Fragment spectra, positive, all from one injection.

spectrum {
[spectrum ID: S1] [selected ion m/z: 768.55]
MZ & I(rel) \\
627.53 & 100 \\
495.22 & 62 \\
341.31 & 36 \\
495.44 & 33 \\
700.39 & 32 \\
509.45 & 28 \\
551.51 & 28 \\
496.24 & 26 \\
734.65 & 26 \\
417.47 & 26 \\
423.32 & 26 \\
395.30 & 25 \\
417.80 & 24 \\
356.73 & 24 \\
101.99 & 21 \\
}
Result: Ion formula probably C43H79NO8P+. RT = 39.7 min

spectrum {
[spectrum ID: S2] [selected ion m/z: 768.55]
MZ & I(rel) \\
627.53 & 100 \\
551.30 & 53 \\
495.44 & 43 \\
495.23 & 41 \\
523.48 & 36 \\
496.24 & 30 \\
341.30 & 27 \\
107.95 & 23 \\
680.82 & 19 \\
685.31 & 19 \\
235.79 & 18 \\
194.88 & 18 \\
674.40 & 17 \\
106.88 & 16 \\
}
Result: Ion formula probably C43H79NO8P+. RT = 39.7 min

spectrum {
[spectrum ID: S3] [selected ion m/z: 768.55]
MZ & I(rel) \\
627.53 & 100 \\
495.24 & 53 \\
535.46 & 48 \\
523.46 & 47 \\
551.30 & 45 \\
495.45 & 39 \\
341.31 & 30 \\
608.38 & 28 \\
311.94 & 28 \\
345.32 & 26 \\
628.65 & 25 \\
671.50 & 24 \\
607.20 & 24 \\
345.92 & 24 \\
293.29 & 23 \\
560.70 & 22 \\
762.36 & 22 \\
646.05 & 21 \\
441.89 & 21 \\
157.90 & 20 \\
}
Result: Ion formula probably C43H79NO8P+. RT = 39.8 min

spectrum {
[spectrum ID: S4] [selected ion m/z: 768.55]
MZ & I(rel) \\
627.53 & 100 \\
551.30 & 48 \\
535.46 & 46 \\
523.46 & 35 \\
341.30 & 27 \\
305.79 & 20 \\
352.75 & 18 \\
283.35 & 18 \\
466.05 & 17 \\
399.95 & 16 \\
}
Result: Ion formula probably C43H79NO8P+. RT = 39.9 min

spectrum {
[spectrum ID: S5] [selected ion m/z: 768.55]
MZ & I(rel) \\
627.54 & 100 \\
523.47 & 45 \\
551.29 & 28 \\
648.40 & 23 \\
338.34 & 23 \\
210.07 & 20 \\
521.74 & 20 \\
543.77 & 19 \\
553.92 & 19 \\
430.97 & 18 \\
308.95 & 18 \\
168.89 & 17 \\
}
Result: Ion formula probably C43H79NO8P+. RT = 39.9 min

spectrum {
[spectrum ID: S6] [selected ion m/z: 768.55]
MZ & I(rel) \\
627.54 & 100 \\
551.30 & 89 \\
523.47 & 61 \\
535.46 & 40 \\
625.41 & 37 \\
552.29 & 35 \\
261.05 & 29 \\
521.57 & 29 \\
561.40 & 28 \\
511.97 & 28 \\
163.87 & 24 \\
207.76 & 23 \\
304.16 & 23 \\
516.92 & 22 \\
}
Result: Ion formula probably C43H79NO8P+. RT = 40.0 min

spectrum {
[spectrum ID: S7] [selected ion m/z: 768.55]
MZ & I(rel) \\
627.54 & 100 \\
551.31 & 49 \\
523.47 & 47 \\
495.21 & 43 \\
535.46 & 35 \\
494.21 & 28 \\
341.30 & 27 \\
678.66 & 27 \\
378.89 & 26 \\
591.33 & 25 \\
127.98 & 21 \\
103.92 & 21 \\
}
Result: Ion formula probably C43H79NO8P+. RT = 40.1 min

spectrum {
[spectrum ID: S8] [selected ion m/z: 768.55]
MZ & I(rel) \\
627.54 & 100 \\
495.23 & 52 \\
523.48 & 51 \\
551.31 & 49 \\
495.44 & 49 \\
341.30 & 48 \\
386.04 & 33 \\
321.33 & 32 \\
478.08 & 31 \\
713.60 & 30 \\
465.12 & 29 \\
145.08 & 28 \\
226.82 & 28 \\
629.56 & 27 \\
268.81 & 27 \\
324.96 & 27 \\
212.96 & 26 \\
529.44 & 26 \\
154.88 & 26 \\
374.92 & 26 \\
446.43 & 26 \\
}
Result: Likely formula C43H78NO8P ([M+H]+, ion C43H79NO8P+). RT = 40.4 min

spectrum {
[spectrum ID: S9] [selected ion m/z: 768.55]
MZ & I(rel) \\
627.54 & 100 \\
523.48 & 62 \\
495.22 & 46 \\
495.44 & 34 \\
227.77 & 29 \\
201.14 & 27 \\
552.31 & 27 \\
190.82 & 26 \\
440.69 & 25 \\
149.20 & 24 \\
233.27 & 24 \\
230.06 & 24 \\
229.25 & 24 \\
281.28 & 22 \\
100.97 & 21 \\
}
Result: Probably PE 38:4, C43H78NO8P, as [M+H]+. RT = 40.4 min

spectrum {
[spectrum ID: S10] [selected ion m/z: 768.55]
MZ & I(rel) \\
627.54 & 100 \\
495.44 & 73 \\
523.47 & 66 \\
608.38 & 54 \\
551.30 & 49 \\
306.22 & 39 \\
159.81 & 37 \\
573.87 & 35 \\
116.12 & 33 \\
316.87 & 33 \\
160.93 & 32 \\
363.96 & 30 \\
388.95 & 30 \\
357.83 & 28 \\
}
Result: Probably PE 38:4, C43H78NO8P, as [M+H]+. RT = 40.6 min

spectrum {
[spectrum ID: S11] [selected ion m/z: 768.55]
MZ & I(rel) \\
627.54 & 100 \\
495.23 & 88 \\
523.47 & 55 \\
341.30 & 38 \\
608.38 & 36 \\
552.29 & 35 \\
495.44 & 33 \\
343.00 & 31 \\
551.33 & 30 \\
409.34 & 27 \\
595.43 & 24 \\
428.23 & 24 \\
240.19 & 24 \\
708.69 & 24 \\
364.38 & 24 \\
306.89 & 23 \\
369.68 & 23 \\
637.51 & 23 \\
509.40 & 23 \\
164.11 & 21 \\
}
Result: Likely formula C43H78NO8P ([M+H]+, ion C43H79NO8P+). RT = 40.7 min

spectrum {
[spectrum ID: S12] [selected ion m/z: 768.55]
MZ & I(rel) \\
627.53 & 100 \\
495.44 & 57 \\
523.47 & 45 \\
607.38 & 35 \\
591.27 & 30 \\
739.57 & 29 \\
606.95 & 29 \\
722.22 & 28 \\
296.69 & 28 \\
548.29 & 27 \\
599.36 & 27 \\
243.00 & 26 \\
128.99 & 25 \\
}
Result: Ion formula probably C43H79NO8P+. RT = 40.7 min

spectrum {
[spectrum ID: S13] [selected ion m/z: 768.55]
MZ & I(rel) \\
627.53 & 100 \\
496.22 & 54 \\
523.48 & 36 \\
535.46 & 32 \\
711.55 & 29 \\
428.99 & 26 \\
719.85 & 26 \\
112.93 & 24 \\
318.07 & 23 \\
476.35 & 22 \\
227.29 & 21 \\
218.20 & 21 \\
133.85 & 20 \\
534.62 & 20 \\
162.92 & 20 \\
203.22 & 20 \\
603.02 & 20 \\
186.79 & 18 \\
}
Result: Likely formula C43H78NO8P ([M+H]+, ion C43H79NO8P+). RT = 40.8 min

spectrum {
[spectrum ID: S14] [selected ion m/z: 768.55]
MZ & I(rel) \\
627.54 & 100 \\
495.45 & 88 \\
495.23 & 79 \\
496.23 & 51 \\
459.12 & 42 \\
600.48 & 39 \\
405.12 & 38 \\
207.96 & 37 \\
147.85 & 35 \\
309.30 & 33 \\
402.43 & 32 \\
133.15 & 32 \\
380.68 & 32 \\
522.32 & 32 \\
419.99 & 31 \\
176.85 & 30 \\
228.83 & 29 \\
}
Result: Ion formula probably C43H79NO8P+. RT = 40.9 min

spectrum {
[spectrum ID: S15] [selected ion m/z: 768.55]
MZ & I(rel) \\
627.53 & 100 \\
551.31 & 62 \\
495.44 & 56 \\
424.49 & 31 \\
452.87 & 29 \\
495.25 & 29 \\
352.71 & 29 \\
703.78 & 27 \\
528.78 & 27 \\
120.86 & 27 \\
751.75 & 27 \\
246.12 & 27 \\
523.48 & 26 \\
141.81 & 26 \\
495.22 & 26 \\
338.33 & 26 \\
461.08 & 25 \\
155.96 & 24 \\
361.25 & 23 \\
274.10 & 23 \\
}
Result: Ion formula probably C43H79NO8P+. RT = 41.0 min

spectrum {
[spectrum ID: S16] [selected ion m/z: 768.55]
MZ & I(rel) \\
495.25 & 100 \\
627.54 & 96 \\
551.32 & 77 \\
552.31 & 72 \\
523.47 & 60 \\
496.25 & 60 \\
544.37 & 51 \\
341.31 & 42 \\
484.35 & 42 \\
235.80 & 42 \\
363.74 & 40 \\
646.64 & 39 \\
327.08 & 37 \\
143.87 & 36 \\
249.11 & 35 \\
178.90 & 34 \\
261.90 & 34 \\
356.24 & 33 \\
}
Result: Ion formula probably C43H79NO8P+. RT = 41.1 min

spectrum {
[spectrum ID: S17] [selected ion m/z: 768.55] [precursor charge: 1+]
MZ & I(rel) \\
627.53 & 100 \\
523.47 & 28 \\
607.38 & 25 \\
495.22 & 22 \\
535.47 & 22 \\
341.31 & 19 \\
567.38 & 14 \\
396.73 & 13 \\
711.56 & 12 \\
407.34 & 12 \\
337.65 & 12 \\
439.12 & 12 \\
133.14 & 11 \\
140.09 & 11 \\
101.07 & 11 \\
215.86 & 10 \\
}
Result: Likely formula C43H78NO8P ([M+H]+, ion C43H79NO8P+). RT = 41.1 min

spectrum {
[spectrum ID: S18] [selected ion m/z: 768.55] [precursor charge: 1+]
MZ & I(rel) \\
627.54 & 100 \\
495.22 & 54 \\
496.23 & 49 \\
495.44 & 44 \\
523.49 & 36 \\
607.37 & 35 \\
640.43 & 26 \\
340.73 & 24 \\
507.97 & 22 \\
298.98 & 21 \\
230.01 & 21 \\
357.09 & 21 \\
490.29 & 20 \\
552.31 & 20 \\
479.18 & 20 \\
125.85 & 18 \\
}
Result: Likely formula C43H78NO8P ([M+H]+, ion C43H79NO8P+). RT = 41.2 min

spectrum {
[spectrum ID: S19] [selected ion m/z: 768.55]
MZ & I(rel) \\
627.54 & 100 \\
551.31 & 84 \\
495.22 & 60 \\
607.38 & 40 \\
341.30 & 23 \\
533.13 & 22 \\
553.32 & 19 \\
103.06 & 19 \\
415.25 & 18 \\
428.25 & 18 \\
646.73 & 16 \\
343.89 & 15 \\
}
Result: Ion formula probably C43H79NO8P+. RT = 41.3 min

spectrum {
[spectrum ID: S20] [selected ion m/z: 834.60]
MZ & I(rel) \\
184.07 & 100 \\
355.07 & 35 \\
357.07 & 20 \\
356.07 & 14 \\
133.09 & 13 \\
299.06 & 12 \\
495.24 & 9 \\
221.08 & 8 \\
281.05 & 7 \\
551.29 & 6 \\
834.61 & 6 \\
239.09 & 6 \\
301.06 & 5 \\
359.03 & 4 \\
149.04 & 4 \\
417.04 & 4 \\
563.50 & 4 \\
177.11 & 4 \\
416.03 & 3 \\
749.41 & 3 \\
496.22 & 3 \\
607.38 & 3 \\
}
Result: Likely formula C48H84NO8P ([M+H]+, ion C48H85NO8P+). Likely class: Glycerophospholipids. RT = 41.3 min

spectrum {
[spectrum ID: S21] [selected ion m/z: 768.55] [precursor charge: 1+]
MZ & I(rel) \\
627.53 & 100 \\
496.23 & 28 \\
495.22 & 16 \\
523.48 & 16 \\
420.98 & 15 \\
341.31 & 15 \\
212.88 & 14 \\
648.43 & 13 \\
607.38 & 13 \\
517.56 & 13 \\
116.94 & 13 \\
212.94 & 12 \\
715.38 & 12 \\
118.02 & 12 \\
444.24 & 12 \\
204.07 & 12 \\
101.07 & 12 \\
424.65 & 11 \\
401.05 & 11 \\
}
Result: Likely formula C43H78NO8P ([M+H]+, ion C43H79NO8P+). RT = 41.4 min

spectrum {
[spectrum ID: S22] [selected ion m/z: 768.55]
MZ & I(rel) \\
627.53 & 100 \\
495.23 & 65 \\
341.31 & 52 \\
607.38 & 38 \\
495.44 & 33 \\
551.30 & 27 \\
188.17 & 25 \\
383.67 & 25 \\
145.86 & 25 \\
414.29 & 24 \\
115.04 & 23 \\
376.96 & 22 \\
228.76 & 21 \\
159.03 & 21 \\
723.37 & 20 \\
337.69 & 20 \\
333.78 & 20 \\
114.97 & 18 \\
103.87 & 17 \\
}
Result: Ion formula probably C43H79NO8P+. RT = 41.4 min

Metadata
Organism or sample type: Mus musculus
Acquired on: LTQ Orbitrap Velos
Study design: Lipid Data Analyzer software is evaluated for annotating lipid species and regio-isomers from LC-MS/MS data using HCD fragmentation on an Orbitrap Velos. Data include mouse liver lipid extracts and regio-isomeric diacylglycerol standards.
This injection: method: positive mode HCD, inclusion list long gradient; material: liver
Data set: MetaboLights MTBLS462 - GNPS Lipid Data Analyzer: Novel lipid species and identification of regio-isomeric lipid species (HCD characterization and regioisomer detection)
Accession: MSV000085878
